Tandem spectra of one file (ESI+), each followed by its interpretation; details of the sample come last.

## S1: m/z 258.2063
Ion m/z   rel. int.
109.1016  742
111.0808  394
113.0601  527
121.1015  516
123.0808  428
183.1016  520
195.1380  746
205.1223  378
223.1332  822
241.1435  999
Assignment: Ion C14H28NO3+, likely [M+NH4]+ of C14H24O3; structure open. This scan alone may not settle the call. RT = 7.0 min

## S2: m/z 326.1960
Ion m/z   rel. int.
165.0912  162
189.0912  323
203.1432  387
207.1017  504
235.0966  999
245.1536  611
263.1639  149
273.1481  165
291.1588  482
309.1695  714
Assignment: Peaks explained: 309.1695 C17H25O5+, 291.1588 C17H23O4+, 245.1536 C16H21O2+, 207.1017 C12H15O3+. Ion C17H28NO5+, likely [M+NH4]+ of C17H24O5; structure open. RT = 7.0 min

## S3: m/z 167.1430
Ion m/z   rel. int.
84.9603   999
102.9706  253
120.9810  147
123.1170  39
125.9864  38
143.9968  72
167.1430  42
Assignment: Ion formula C11H19O+; adduct and structure open. Much of the strong signal is not assigned to this ion. RT = 7.2 min

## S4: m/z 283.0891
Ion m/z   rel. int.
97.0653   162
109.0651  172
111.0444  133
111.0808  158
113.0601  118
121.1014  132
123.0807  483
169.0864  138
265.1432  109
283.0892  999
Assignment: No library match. No confident formula. RT = 7.0 min

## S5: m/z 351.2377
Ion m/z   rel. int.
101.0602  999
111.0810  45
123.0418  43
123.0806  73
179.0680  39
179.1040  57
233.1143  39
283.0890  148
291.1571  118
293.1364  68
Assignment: Tentative composition C17H35O7+. This spectrum alone may not be enough to confirm it. RT = 7.1 min

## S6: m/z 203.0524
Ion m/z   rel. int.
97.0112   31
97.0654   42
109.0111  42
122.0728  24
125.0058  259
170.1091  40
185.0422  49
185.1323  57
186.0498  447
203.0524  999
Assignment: Assigned ions: 185.0422 C12H9S+, 125.0058 C6H5OS+, 109.0111 C6H5S+, 97.0112 C5H5S+. Tentatively Diphenylsulfoxide, [O-][S+](c1ccccc1)c1ccccc1 (C12H10OS, [M+H]+). RT = 7.1 min.
Ranked candidates for C12H10OS [M+H]+: Diphenylsulfoxide, [O-][S+](c1ccccc1)c1ccccc1: 62%; not listed: 38%

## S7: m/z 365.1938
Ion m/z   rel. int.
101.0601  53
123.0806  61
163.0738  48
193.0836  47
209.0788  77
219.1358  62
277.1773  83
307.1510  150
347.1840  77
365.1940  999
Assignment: Ion C18H30NaO6+, likely [M+Na]+ of C18H30O6; structure open. RT = 7.2 min

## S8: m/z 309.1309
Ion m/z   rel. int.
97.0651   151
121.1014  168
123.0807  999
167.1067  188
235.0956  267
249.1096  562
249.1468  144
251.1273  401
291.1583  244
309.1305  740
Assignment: Ion C14H22NaO6+, likely [M+Na]+ of C14H22O6; structure open. RT = 7.1 min

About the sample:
Acquired on: Q Exactive
Sample: run type: blank; method: IODA acquisition, positive mode
Title: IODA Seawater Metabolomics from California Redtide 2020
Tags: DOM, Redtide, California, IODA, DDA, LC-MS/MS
